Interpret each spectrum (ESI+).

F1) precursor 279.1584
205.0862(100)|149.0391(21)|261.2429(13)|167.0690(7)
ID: C16H23O4+; most likely C16H22O4 as [M+H]+. No structure assigned. Class: Benzene and substituted derivatives. A better scan would help confirm this. Estimated probability 0.75. Eluted at 22.6 min.
Structure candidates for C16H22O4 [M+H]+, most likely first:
  Dibutyl phthalate, CCCCOC(=O)c1ccccc1C(=O)OCCCC (0.25)
  Diisobutyl phthalate, CC(C)COC(=O)c1ccccc1C(=O)OCC(C)C (0.07)
  Octyl hydrogen phthalate, CCCCCCCCOC(=O)c1ccccc1C(=O)O (0.06)
  something else (0.62)
Fragment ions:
  205.0862 = C12H13O3+

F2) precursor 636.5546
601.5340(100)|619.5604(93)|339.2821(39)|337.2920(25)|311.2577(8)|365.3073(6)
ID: Best ion formula, uncertain: C39H74NO5+. A better scan would help confirm this. Some main peaks are unassigned, so the spectrum may be mixed. Eluted at 22.7 min.

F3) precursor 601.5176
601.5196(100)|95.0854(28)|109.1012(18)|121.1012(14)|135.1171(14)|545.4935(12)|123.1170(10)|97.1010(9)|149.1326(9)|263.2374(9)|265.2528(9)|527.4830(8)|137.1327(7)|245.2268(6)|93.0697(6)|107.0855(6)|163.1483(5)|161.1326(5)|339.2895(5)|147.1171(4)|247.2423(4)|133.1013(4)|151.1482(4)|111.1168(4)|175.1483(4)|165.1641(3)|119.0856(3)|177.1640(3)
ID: Best ion formula, uncertain: C39H69O4+. Estimated probability 0.85. Eluted at 22.7 min.
Fragment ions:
  93.0697 = C7H9+
  95.0854 = C7H11+
  97.1010 = C7H13+
  107.0855 = C8H11+
  109.1012 = C8H13+
  111.1168 = C8H15+
  119.0856 = C9H11+
  121.1012 = C9H13+
  123.1170 = C9H15+
  133.1013 = C10H13+
  135.1171 = C10H15+
  137.1327 = C10H17+
  147.1171 = C11H15+
  149.1326 = C11H17+
  151.1482 = C11H19+
  161.1326 = C12H17+
  163.1483 = C12H19+
  165.1641 = C12H21+
  175.1483 = C13H19+
  177.1640 = C13H21+
  245.2268 = C18H29+
  247.2423 = C18H31+
  263.2374 = C18H31O+
  265.2528 = C18H33O+
  339.2895 = C21H39O3+
  527.4830 = C36H63O2+
  545.4935 = C36H65O3+
  601.5196 = C39H69O4+ precursor

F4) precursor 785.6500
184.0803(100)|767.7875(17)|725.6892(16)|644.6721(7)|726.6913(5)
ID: Best ion formula, uncertain: C45H90N2O6P+. A better scan would help confirm this. Eluted at 22.7 min.

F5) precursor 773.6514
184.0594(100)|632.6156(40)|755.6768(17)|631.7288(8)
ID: Best ion formula, uncertain: C44H90N2O6P+. A better scan would help confirm this. Eluted at 22.9 min.

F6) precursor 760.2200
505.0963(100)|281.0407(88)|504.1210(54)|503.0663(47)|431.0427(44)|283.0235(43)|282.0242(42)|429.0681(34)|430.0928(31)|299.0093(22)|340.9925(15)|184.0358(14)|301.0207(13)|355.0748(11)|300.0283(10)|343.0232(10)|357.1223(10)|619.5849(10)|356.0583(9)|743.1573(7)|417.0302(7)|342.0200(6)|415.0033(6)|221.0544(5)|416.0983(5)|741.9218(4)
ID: Likely siloxane background ion. A better scan would help confirm this. Estimated probability 0.93. Eluted at 22.9 min.

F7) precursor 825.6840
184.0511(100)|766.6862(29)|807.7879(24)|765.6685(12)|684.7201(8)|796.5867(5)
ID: Tentatively the lipid SM 43:3;O2 (C48H93N2O6P, [M+H]+). A better scan would help confirm this. Estimated probability 0.67. Eluted at 23.0 min.
Fragment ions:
  766.6862 = C47H93NO4P+

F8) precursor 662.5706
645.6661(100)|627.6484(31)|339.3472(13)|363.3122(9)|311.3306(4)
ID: Likely inorganic or metal-containing ion. Estimated probability 0.80. Eluted at 23.0 min.

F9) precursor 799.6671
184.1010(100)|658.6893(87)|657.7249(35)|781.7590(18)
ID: Best ion formula, uncertain: C46H92N2O6P+. A better scan would help confirm this. Eluted at 23.1 min.

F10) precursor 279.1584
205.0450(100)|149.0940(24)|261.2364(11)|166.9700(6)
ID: Ion formula C16H23O4+; adduct and structure open. A better scan would help confirm this. Some main peaks are unassigned, so the spectrum may be mixed. Eluted at 23.1 min.

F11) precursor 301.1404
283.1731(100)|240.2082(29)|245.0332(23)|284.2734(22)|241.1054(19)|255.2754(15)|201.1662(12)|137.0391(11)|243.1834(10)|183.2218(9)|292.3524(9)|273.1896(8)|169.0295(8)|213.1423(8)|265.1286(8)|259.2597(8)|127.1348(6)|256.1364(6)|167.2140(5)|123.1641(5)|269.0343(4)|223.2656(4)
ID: Best ion formula, uncertain: C16H22NaO4+. This ion alone may not settle the call. Some main peaks are unassigned, so the spectrum may be mixed. Eluted at 23.1 min.

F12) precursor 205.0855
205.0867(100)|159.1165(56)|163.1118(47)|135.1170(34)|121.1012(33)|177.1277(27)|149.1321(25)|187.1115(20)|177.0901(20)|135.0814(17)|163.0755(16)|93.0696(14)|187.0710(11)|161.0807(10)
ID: Ion formula C12H13O3+; adduct and structure open. A better scan would help confirm this. Eluted at 23.1 min.

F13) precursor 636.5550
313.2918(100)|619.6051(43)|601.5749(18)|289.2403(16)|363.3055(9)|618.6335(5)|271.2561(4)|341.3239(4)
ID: Ion formula C39H74NO5+; adduct and structure open. A better scan would help confirm this. Eluted at 23.2 min.

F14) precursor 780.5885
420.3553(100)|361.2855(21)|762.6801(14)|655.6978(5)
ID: Ion formula C45H83NO7P+; adduct and structure open. A better scan would help confirm this. Eluted at 23.3 min.

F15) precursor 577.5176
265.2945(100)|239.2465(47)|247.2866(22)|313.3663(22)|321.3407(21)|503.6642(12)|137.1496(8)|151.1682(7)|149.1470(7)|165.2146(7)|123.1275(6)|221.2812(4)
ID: Ion formula C37H69O4+; adduct and structure open. A better scan would help confirm this. Some main peaks are unassigned, so the spectrum may be mixed. Eluted at 23.4 min.

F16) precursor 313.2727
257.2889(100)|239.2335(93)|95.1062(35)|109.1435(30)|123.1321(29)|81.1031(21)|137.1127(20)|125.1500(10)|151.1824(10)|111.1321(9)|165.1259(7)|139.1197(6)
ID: Best ion formula, uncertain: C19H37O3+. A better scan would help confirm this. Some main peaks are unassigned, so the spectrum may be mixed. Eluted at 23.4 min.

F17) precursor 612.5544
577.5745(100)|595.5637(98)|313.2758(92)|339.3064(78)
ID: Ion formula C37H74NO5+; adduct and structure open. Some main peaks are unassigned, so the spectrum may be mixed. Eluted at 23.4 min.

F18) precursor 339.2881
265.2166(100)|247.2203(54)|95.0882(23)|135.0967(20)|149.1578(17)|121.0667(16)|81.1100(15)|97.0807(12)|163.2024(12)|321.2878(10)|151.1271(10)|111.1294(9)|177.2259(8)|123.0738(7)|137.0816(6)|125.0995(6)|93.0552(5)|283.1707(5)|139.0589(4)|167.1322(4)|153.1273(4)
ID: Best ion formula, uncertain: C21H39O3+. Some main peaks are unassigned, so the spectrum may be mixed. Eluted at 23.4 min.

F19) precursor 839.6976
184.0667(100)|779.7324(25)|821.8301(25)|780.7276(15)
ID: Ion formula C49H96N2O6P+; adduct and structure open. A better scan would help confirm this. Some main peaks are unassigned, so the spectrum may be mixed. Eluted at 23.4 min.

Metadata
Source: Homo sapiens
Mass spectrometer: LTQ Orbitrap Velos
Treatment: mock infection (no virus)
Method: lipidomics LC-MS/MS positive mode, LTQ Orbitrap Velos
Extract: chloroform/methanol lipid phase (MPLEx)
Material: hepatocarcinoma cell line cells
Time: 72 h
Data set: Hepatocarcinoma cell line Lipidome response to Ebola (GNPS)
